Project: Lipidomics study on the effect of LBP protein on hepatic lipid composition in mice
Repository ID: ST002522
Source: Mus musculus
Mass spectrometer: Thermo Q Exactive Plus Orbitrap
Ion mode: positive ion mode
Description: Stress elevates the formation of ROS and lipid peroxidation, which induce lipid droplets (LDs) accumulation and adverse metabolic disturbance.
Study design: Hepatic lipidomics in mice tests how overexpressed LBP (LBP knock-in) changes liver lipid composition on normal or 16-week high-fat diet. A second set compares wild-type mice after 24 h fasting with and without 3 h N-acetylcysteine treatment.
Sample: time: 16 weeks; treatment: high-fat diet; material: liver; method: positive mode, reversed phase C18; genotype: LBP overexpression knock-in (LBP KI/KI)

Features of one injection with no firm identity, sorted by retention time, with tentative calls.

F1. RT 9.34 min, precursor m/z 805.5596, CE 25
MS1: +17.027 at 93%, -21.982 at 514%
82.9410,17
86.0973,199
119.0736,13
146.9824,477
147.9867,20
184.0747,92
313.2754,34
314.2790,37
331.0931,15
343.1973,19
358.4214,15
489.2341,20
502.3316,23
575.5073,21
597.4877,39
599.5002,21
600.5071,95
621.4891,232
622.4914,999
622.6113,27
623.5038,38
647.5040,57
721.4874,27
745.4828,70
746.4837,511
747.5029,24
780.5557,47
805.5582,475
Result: Probably PC 38:7, C46H78NO8P, as [M+H]+. The selected precursor is its M+1 isotope peak. Confidence 0.87.

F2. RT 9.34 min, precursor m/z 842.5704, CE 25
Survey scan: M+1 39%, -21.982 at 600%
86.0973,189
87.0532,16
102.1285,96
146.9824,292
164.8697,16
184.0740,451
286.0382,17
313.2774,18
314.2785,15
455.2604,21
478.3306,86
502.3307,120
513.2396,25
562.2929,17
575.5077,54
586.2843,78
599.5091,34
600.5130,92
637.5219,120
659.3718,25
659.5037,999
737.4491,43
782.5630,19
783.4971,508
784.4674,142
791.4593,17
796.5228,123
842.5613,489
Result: Ion formula probably C47H82NNaO8P+. Confidence 0.68.
Peak formulas, by exact mass: 86.0973 C5H12N+ | 102.1285 C6H16N+ | 146.9824 C2H5NaO4P+ | 478.3306 C22H50NNaO6P+ | 502.3307 C24H50NNaO6P+ | 600.5130 C33H72NNaO4P+ | 783.4971 C44H73NaO8P+ (loss of C3H9N)

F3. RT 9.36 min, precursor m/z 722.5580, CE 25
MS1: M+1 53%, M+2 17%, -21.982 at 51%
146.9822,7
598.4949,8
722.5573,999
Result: Composition C40H77NNaO8+; not identified further. This ion alone may not settle the call.

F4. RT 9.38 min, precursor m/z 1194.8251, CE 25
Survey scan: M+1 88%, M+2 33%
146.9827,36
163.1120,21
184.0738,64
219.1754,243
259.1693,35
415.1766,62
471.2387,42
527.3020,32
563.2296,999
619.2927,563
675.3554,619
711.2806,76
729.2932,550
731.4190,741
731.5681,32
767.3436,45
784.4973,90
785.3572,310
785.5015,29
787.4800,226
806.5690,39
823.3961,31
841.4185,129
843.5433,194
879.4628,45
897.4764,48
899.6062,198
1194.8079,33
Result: Ion formula probably C73H112NO12+.

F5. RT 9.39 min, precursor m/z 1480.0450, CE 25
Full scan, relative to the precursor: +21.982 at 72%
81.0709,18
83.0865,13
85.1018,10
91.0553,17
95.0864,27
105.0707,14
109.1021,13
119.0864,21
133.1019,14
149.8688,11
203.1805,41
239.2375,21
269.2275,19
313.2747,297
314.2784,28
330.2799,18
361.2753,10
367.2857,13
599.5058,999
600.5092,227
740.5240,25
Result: Ion formula probably C82H149N2O16P2+. This ion alone may not settle the call. Some main peaks are unassigned, so the spectrum may be mixed.

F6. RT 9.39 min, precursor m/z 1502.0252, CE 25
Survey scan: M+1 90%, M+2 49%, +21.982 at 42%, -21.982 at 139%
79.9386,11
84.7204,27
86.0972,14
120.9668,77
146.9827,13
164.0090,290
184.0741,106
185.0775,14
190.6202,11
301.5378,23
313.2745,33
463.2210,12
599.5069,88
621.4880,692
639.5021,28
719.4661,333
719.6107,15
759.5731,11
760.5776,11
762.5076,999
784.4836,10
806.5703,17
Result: Composition C82H148N2NaO16P2+; not identified further. This ion alone may not settle the call. Some main peaks are unassigned, so the spectrum may be mixed.

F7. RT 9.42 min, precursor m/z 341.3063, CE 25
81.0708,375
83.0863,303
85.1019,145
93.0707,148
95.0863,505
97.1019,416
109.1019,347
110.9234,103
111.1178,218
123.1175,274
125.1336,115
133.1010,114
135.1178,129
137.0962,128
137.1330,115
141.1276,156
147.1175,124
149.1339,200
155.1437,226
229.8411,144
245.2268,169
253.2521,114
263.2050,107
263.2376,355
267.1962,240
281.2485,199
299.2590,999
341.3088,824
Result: C21H41O3+; most likely C21H40O3 as [M+H]+. No structure assigned. Confidence 0.83.
Peak formulas, by exact mass: 81.0708 C6H9+ | 83.0863 C6H11+ | 85.1019 C6H13+ | 93.0707 C7H9+ | 95.0863 C7H11+ | 97.1019 C7H13+ | 109.1019 C8H13+ | 111.1178 C8H15+ | 123.1175 C9H15+ | 125.1336 C9H17+ | 135.1178 C10H15+ | 137.1330 C10H17+ | 141.1276 C9H17O+ | 147.1175 C11H15+ (loss of C10H26O3) | 149.1339 C11H17+ (loss of C10H24O3) | 155.1437 C10H19O+ (loss of C11H22O2) | 341.3088 precursor

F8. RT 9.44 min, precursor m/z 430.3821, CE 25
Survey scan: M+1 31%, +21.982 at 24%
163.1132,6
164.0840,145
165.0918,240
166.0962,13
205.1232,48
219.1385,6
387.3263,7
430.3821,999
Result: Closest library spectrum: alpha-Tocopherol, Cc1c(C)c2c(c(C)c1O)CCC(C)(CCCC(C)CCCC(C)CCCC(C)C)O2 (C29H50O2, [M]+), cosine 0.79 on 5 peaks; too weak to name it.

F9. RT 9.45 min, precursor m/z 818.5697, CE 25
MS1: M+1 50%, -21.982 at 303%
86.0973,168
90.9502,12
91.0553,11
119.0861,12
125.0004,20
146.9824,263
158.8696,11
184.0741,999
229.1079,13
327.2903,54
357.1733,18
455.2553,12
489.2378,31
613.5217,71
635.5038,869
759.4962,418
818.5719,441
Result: Ion formula probably C45H82NNaO8P+. Likely class: Glycerophospholipids. Confidence 0.82.
Peak formulas, by exact mass: 86.0973 C5H12N+ | 146.9824 C2H5NaO4P+ | 818.5719 precursor

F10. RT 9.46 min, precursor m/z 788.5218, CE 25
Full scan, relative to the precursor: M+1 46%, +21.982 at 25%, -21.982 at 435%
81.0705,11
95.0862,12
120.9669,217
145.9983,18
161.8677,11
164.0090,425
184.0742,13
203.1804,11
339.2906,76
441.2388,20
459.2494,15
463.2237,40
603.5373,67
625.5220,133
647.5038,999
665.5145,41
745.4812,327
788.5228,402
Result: Ion formula probably C43H76NNaO8P+.

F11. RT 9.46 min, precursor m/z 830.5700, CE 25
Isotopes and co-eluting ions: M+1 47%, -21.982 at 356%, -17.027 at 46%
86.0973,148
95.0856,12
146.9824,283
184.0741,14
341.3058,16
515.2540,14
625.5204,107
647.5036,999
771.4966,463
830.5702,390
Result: C46H82NNaO8P+; most likely C46H82NO8P as [M+Na]+. No structure assigned. Likely class: Glycerophospholipids. Confidence 0.77.
Peak formulas, by exact mass: 86.0973 C5H12N+ | 146.9824 C2H5NaO4P+ | 771.4966 C43H73NaO8P+ (loss of C3H9N) | 830.5702 precursor

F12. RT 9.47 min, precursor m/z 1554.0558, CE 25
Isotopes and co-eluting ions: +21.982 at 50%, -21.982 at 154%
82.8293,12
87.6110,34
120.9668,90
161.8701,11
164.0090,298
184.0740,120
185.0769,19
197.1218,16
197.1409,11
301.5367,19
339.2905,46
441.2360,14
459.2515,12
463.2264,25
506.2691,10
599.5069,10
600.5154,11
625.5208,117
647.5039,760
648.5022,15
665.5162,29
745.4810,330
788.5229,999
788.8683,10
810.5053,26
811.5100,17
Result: Ion formula probably C86H152N2NaO16P2+. This ion alone may not settle the call. Some main peaks are unassigned, so the spectrum may be mixed.

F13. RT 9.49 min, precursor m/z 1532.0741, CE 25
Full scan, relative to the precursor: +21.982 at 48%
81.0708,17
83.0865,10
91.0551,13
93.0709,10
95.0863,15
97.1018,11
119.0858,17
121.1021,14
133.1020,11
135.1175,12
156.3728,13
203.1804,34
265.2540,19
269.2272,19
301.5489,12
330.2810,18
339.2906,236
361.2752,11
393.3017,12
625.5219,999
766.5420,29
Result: Ion formula probably C86H153N2O16P2+. This ion alone may not settle the call. Some main peaks are unassigned, so the spectrum may be mixed.

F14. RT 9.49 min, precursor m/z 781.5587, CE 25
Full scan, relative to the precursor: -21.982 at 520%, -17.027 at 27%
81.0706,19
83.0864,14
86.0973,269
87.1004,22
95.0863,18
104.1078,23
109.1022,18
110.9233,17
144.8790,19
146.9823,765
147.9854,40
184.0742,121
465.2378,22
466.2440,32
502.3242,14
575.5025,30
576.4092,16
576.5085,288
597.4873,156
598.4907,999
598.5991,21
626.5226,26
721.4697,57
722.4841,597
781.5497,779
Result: Lipid PC 36:5 (C44H78NO8P, [M+H]+); chains and positions are not fixed. The selected precursor is its M+1 isotope peak. Confidence 0.90.

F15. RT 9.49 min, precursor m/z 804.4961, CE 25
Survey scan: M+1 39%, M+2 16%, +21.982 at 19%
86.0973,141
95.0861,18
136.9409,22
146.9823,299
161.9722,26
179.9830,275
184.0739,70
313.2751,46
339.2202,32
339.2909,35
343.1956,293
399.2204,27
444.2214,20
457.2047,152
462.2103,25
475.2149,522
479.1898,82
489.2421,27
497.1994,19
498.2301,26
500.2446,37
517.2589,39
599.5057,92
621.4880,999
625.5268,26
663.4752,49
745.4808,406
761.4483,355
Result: Probably PE 38:5, C43H76NO8P, as [M+K]+. This ion alone may not settle the call. Confidence 0.70.
Peak formulas, by exact mass: 86.0973 C5H12N+ | 179.9830 C2H8KNO4P+ | 184.0739 C5H15NO4P+ | 313.2751 C19H37O3+ | 343.1956 C24H25NO+• | 761.4483 C40H69KNO8P+•
